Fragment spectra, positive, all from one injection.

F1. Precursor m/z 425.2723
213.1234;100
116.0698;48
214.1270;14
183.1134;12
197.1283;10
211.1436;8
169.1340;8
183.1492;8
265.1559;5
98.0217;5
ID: Likely formula C21H36N4O5 ([M+H]+, ion C21H37N4O5+). tR 4.6 min.
Peaks:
- 213.1234 C10H17N2O3+
- 211.1436 C11H19N2O2+
- 197.1283 C10H17N2O2+
- 183.1492 C10H19N2O+
- 183.1134 C9H15N2O2+
- 169.1340 C9H17N2O+
- 116.0698 C5H10NO2+
Chance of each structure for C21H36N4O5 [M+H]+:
- CC(C)CC(N)C(=O)NC(C(=O)N1CCCC1C(=O)N1CCCC1C(=O)O)C(C)C (0.17)
- CC(C)CC(NC(=O)C(N)C(C)C)C(=O)N1CCCC1C(=O)N1CCCC1C(=O)O (in silico) (0.05)
- other (0.78)

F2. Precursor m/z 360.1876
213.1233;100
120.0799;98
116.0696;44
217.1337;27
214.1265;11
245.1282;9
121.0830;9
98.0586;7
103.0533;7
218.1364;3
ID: [M+H]+ of C19H25N3O4; probably Phe-Pro-Pro, NC(Cc1ccccc1)C(=O)N1CCCC1C(=O)N1CCCC1C(=O)O or a near isomer. Class: Polypeptides. tR 4.4 min.
Peaks:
- 245.1282 C14H17N2O2+
- 217.1337 C13H17N2O+
- 213.1233 C10H17N2O3+
- 120.0799 C8H10N+
- 116.0696 C5H10NO2+
- 103.0533 C8H7+
- 98.0586 C5H8NO+
Chance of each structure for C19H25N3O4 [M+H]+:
- Phe-Pro-Pro, NC(Cc1ccccc1)C(=O)N1CCCC1C(=O)N1CCCC1C(=O)O (0.76)
- other (0.24)

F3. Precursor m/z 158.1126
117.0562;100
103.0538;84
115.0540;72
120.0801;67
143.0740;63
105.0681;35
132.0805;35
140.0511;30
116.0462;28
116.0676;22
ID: No annotation. tR 4.6 min.

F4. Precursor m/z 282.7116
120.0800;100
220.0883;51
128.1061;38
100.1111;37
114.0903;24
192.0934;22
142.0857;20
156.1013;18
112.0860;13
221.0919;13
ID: Unassigned. tR 4.5 min.

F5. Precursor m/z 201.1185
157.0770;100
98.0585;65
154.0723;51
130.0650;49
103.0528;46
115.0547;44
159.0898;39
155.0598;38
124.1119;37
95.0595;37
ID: Small ions: 124.1119 C8H14N+. tR 4.4 min.

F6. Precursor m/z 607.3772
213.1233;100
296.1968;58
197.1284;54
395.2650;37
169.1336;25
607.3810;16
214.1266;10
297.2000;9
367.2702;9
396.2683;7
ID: [M+H]+ of C30H50N6O7; a weak lead is CC(C)C(NC(=O)C1CCCN1)C(=O)NC(C(=O)NC(C(=O)N1CCCC1C(=O)N1CCCC1C(=O)O)C(C)C)C(C)C or something close to it. Class: Polypeptides. tR 4.6 min.
Peaks:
- 607.3810 C30H51N6O7+ (precursor)
- 213.1233 C10H17N2O3+
- 197.1284 C10H17N2O2+
- 169.1336 C9H17N2O+
Chance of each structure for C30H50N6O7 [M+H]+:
- CC(C)C(NC(=O)C1CCCN1)C(=O)NC(C(=O)NC(C(=O)N1CCCC1C(=O)N1CCCC1C(=O)O)C(C)C)C(C)C (0.65)
- CC(C)C(N)C(=O)N1CCCC1C(=O)NC(C(=O)NC(C(=O)N1CCCC1C(=O)N1CCCC1C(=O)O)C(C)C)C(C)C (in silico) (0.04)
- other (0.31)

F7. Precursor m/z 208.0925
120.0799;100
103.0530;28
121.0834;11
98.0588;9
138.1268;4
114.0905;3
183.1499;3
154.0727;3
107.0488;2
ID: [M+H]+ of C11H13NO3, probably N-acetylphenylalanine, CC(=O)NC(Cc1ccccc1)C(=O)O. Class: Carboxylic acids and derivatives. tR 4.5 min.
Peaks:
- 120.0799 C8H10N+ phenylalanine immonium
- 103.0530 C8H7+
- 98.0588 C5H8NO+
Chance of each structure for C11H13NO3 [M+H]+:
- N-acetylphenylalanine, CC(=O)NC(Cc1ccccc1)C(=O)O (0.89)
- other (0.11)

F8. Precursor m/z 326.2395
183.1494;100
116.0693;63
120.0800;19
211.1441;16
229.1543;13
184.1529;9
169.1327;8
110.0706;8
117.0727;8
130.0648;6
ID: Small ions: 116.0693 C5H10NO2+. Candidate ion formulas, none certain: C17H32N3O3+ 0.10. tR 4.5 min.

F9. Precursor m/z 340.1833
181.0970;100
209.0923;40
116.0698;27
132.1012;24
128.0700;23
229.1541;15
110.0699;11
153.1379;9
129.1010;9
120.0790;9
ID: Likely formula C16H25N3O5 ([M+H]+, ion C16H26N3O5+). This scan alone may not settle the call. tR 4.4 min.
Peaks:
- 229.1541 C11H21N2O3+
- 209.0923 C10H13N2O3+
- 181.0970 C9H13N2O2+
- 153.1379 C9H17N2+
- 132.1012 C6H14NO2+
- 128.0700 C6H10NO2+
- 120.0790 C8H10N+
- 116.0698 C5H10NO2+
- 110.0699 C5H8N3+

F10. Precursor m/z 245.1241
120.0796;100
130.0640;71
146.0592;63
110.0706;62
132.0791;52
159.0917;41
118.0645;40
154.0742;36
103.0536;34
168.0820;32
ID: Likely formula C14H16N2O2 ([M+H]+, ion C14H17N2O2+). This scan alone may not settle the call. tR 4.5 min.
Peaks:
- 159.0917 C10H11N2+ (C4H6O2 lost)
- 146.0592 C9H8NO+ (C5H9NO lost)
- 132.0791 C9H10N+
- 130.0640 C9H8N+
- 120.0796 C8H10N+
- 118.0645 C8H8N+
- 103.0536 C8H7+

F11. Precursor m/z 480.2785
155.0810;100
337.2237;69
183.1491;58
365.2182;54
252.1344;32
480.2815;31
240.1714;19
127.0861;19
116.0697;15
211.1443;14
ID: [M+H]+ of C23H37N5O6; a weak lead is CCC(C)C(NC(=O)C1CCCN1C(=O)CNC(=O)C1CCCN1)C(=O)N1CCCC1C(=O)O or something close to it. Class: Polypeptides. tR 4.5 min.
Peaks:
- 480.2815 C23H38N5O6+ (precursor)
- 365.2182 C18H29N4O4+
- 211.1443 C11H19N2O2+
- 183.1491 C10H19N2O+
- 155.0810 C7H11N2O2+
- 127.0861 C6H11N2O+
- 116.0697 C5H10NO2+
Chance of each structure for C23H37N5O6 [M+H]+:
- CCC(C)C(NC(=O)C1CCCN1C(=O)CNC(=O)C1CCCN1)C(=O)N1CCCC1C(=O)O (0.35)
- CC(C)CC(NC(=O)C1CCCN1C(=O)CNC(=O)C1CCCN1)C(=O)N1CCCC1C(=O)O (in silico) (0.04)
- other (0.61)

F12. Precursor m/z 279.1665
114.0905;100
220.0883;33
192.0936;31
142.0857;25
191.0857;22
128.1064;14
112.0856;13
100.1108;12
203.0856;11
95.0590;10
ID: Ion formula probably C15H23N2O3+. This scan alone may not settle the call. tR 4.7 min.
Peaks:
- 142.0857 C7H12NO2+
- 128.1064 C7H14NO+
- 114.0905 C6H12NO+
- 100.1108 C6H14N+
- 95.0590 C5H7N2+

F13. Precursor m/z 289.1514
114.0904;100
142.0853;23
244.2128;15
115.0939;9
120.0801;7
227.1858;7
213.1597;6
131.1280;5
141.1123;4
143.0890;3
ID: Candidate ion formulas, none certain: C16H21N2O3+ 0.20. tR 4.6 min.

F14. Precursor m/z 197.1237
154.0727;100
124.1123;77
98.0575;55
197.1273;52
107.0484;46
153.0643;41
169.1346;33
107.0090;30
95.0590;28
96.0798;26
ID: Small ions: 124.1123 C8H14N+. tR 4.4 min.

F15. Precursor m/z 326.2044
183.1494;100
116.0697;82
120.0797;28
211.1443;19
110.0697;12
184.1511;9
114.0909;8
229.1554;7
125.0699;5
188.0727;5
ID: Likely formula C16H27N3O4 ([M+H]+, ion C16H28N3O4+). tR 4.5 min.
Peaks:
- 211.1443 C11H19N2O2+
- 183.1494 C10H19N2O+
- 125.0699 C6H9N2O+
- 120.0797 C8H10N+
- 116.0697 C5H10NO2+
- 114.0909 C6H12NO+
- 110.0697 C5H8N3+

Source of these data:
Species: Photorhabdus or Xenorhabdus
Acquired on: impact
Study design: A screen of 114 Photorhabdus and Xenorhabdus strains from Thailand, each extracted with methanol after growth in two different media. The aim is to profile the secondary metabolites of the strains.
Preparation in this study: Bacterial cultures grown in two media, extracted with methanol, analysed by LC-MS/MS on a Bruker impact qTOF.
Extract: methanol
Method: Bruker impact qTOF LC-MS/MS
Material: bacterial culture extract
Study: PhotoXeno Thai screen
Accession: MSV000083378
